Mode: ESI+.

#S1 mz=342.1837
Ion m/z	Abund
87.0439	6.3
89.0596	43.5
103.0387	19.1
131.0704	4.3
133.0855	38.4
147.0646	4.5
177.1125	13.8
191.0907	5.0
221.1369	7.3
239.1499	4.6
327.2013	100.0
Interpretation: Reads as magnesium adduct ion (MgC18H28N3S+). (p = 0.64). Retention time: 2.5 min.

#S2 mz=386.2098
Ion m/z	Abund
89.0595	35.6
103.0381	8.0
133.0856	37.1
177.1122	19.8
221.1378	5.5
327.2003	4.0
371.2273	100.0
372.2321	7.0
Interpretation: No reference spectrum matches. Formula: undetermined. Low-mass fragments fit 103.0381 C4H7O3+, 89.0595 C4H9O2+. Possible markers: 89.0595 (polyethylene glycol unit). Retention time: 2.6 min.

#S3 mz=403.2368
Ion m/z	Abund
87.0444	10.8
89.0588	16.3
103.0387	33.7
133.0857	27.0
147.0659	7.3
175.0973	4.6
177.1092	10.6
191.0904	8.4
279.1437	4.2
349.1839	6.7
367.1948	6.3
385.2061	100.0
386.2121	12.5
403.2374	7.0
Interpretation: Reads as magnesium adduct ion (MgC14H36N4O6Na+). (p = 0.73). Retention time: 2.6 min.

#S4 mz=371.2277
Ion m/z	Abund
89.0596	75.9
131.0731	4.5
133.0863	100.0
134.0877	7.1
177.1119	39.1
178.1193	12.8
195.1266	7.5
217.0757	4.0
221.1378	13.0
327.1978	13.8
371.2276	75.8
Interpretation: Likely Octaethylene glycol, OCCOCCOCCOCCOCCOCCOCCOCCO (C16H34O9, [M+H]+). (p = 0.87). Retention time: 2.7 min.
Peaks:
  89.0596 = C4H9O2+
  133.0863 = C6H13O3+
  177.1119 = C8H17O4+
  221.1378 = C10H21O5+
  371.2276 = C16H35O9+ precursor
Structure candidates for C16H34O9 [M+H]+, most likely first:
  Octaethylene glycol, OCCOCCOCCOCCOCCOCCOCCOCCO 87%
  other 13%

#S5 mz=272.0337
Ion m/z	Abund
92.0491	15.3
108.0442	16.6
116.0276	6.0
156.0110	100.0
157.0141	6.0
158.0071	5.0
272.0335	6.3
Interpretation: Tentatively sulfamethizole, Cc1nnc(NS(=O)(=O)c2ccc(N)cc2)s1 (C9H10N4O2S2, [M+H]+). The selected precursor is its M+1 isotope peak. (p = 0.60). Retention time: 2.7 min.

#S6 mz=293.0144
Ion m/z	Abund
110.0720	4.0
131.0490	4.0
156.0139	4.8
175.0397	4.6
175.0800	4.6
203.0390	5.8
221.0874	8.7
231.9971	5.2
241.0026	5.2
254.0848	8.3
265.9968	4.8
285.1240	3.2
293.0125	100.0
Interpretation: Ion formula probably C9H10N4NaO2S2+. This ion alone may not settle the call. Retention time: 2.7 min.

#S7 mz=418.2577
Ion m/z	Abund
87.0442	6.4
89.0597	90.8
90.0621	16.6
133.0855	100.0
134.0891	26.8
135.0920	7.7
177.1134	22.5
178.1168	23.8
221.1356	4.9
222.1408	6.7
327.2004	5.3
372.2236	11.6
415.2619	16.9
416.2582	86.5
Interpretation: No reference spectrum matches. Formula: undetermined. Low-mass fragments fit 89.0597 C4H9O2+, 87.0442 C4H7O2+. Possible markers: 89.0597 (polyethylene glycol unit). Retention time: 2.7 min.

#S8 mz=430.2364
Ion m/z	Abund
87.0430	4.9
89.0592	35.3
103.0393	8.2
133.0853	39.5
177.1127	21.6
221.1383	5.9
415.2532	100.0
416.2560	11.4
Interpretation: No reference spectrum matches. Formula: undetermined. Low-mass fragments fit 103.0393 C4H7O3+, 89.0592 C4H9O2+. Possible markers: 89.0592 (polyethylene glycol unit). Retention time: 2.8 min.

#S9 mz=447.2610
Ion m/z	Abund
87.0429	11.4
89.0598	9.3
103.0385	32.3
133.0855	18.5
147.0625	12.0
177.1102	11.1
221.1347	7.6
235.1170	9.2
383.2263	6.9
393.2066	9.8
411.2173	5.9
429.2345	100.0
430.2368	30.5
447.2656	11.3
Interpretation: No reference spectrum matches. Formula: undetermined. Low-mass fragments fit 103.0385 C4H7O3+, 89.0598 C4H9O2+, 87.0429 C4H7O2+. Retention time: 2.8 min.

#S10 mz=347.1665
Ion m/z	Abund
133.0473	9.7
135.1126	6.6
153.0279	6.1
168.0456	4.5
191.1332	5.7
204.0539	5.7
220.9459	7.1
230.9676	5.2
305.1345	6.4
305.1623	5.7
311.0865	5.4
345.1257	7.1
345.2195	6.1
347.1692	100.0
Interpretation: Ion formula probably C14H28NaO8+. This ion alone may not settle the call. Retention time: 2.8 min.

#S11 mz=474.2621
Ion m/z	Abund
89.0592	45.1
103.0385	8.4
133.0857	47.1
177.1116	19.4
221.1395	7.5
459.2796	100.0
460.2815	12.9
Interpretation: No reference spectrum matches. Formula: undetermined. Low-mass fragments fit 103.0385 C4H7O3+, 89.0592 C4H9O2+. Possible markers: 89.0592 (polyethylene glycol unit). Retention time: 2.9 min.

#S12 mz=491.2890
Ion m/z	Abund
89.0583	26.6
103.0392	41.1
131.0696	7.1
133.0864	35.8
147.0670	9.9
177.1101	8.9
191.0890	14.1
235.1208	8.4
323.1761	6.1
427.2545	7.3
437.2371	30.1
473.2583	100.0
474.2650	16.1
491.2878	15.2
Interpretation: Ion formula probably C28H44O5P+. This spectrum alone may not be enough to confirm it. Retention time: 2.9 min.

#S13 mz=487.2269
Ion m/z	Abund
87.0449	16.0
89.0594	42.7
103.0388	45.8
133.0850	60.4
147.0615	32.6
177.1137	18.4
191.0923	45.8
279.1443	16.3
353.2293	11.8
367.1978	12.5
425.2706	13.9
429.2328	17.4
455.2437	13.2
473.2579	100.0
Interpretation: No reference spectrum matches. Formula: undetermined. Low-mass fragments fit 103.0388 C4H7O3+, 89.0594 C4H9O2+. Possible markers: 89.0594 (polyethylene glycol unit). Retention time: 2.9 min.

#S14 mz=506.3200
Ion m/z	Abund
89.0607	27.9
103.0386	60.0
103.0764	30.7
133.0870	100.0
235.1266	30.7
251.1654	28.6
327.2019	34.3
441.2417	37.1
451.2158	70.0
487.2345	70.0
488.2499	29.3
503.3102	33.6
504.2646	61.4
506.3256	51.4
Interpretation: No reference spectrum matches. Formula: undetermined. Low-mass fragments fit 103.0386 C4H7O3+. Retention time: 2.9 min.

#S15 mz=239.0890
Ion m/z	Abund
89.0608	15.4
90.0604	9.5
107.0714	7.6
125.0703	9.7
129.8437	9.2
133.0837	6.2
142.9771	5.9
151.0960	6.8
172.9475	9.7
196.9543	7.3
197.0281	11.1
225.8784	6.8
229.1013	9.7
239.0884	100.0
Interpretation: Composition C10H16NaO5+; not identified further. This ion alone may not settle the call. Retention time: 2.9 min.

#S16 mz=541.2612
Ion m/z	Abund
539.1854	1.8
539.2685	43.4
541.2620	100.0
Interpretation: Ion formula probably C22H46KO12+. This scan alone may not settle the call. Retention time: 2.9 min.

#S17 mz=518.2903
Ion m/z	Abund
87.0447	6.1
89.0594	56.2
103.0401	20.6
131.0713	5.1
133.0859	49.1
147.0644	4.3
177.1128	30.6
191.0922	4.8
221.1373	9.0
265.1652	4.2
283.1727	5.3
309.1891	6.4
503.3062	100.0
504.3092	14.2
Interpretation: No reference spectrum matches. Formula: undetermined. Low-mass fragments fit 133.0859 C6H13O3+, 89.0594 C4H9O2+, 87.0447 C4H7O2+. Possible markers: 133.0859 (polyethylene glycol unit), 89.0594 (polyethylene glycol unit). Retention time: 3.0 min.

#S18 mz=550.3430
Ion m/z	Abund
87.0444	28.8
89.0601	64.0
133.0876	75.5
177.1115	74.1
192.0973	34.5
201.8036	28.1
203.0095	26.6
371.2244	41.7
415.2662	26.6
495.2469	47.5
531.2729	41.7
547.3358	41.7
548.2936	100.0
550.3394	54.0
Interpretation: Composition C23H52NO13+; not identified further. This scan alone may not settle the call. Retention time: 3.0 min.

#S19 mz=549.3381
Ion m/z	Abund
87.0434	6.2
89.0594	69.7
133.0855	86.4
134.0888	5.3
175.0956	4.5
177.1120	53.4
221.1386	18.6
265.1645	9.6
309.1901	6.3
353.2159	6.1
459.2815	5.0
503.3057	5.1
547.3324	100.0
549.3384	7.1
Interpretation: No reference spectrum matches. Formula: undetermined. Low-mass fragments fit 89.0594 C4H9O2+, 87.0434 C4H7O2+. Possible markers: 89.0594 (polyethylene glycol unit). Retention time: 3.0 min.

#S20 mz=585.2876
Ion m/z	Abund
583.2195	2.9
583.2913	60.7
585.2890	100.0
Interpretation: Ion formula probably C24H50KO13+. This scan alone may not settle the call. Retention time: 3.0 min.

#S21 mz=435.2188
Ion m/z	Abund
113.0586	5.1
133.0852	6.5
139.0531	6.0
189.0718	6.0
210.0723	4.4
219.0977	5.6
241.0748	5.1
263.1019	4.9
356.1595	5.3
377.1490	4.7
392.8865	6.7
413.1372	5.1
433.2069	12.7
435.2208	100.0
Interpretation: Ion formula probably C18H36NaO10+. This ion alone may not settle the call. Retention time: 3.1 min.

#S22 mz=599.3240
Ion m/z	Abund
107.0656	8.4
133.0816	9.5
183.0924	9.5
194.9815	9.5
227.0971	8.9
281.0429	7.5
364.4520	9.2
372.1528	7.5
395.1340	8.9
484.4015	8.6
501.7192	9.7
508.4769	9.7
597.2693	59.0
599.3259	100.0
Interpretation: Ion formula probably C25H52NaO14+. This ion alone may not settle the call. Retention time: 3.1 min.

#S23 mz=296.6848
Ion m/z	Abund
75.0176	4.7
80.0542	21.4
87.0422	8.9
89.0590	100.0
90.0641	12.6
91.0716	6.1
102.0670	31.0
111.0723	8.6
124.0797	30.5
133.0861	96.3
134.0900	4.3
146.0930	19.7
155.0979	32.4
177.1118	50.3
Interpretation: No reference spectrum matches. Formula: undetermined. Low-mass fragments fit 89.0590 C4H9O2+. Possible markers: 89.0590 (polyethylene glycol unit). Retention time: 3.1 min.

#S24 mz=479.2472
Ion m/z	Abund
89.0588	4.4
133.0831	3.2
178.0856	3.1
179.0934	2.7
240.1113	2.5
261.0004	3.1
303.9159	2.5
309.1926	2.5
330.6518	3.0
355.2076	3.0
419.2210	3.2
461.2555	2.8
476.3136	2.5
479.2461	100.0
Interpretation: Ion formula probably C20H40NaO11+. This ion alone may not settle the call. Retention time: 3.1 min.

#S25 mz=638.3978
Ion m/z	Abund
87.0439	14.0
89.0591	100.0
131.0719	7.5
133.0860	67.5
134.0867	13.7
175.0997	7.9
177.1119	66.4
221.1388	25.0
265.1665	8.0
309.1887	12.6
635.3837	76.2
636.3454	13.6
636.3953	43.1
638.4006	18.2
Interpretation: Ion C27H60NO15+, likely [M+NH4]+ of C27H56O15; structure open. (p = 0.86). Retention time: 3.1 min.
Peaks:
  87.0439 = C4H7O2+
  89.0591 = C4H9O2+
  133.0860 = C6H13O3+
  177.1119 = C8H17O4+
  221.1388 = C10H21O5+
  309.1887 = C14H29O7+
  638.4006 = C27H60NO15+ precursor
Structure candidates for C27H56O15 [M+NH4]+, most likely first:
  OCCOCCOCCOCCOCCOCCOCCOCCOCCOCCOCCOCCOCCOCO (in silico) 6%
  OCCOCCOCCOCCOCCOCCOCCOCCOCCOCCOCCOCCOCC(O)CO (in silico) 5%
  other 89%

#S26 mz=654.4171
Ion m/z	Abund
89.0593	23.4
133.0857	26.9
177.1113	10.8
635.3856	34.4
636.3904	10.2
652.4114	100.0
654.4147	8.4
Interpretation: Tentatively HO-PEG14-OH, OCCOCCOCCOCCOCCOCCOCCOCCOCCOCCOCCOCCOCCOCCO (C28H58O15, [M+NH4]+). The selected precursor is its M+2 isotope peak. (p = 0.69). Retention time: 3.2 min.

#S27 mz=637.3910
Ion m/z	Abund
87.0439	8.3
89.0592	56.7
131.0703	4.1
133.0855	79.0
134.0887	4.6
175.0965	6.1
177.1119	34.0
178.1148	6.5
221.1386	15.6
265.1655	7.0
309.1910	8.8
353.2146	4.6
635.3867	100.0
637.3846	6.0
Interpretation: Tentatively HO-PEG14-OH, OCCOCCOCCOCCOCCOCCOCCOCCOCCOCCOCCOCCOCCOCCO (C28H58O15, [M+H]+). The selected precursor is its M+2 isotope peak. (p = 0.54). Retention time: 3.2 min.

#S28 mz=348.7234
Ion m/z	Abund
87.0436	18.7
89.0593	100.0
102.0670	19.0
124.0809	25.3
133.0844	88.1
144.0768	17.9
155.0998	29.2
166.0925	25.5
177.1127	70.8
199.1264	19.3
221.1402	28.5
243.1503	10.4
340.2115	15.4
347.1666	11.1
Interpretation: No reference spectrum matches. Formula: undetermined. Low-mass fragments fit 89.0593 C4H9O2+, 87.0436 C4H7O2+. Possible markers: 89.0593 (polyethylene glycol unit). Retention time: 3.2 min.

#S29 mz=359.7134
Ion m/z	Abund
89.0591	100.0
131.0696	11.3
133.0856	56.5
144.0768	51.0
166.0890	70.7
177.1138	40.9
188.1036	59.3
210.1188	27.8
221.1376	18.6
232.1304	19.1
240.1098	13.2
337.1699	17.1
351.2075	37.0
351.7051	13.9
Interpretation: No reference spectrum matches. Formula: undetermined. Low-mass fragments fit 89.0591 C4H9O2+. Possible markers: 89.0591 (polyethylene glycol unit). Retention time: 3.2 min.

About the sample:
Organism: Homo sapiens
Instrument: maXis
Study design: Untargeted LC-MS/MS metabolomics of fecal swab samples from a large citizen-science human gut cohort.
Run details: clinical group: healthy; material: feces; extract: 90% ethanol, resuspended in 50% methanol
Title: AmericanGut3K dataset
